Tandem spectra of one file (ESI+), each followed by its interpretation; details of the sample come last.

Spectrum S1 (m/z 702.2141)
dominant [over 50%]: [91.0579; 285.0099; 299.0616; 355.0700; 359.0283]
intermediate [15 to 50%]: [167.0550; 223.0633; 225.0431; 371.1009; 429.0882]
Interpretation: Likely siloxane background ion. (p = 0.95). Elutes at 478 s.

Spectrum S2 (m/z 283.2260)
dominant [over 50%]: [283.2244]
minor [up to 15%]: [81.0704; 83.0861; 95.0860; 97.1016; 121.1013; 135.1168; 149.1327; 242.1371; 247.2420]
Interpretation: Not annotated. Elutes at 418 s.

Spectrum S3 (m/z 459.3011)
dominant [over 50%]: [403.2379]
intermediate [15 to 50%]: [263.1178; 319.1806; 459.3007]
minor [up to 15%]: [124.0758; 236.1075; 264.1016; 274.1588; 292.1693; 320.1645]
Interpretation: Best ion formula, uncertain: C30H39N2O2+. This scan alone may not settle the call. Elutes at 442 s.

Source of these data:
Source: Pseudomonas sp.
MS platform: Q-Exactive
Strain: SBMP6
Study: Non-targted MS/MS Natural Product Screening of Pseudomonas strains
Keywords: Natural Product Discovery, Pseudomonas, MS/MS
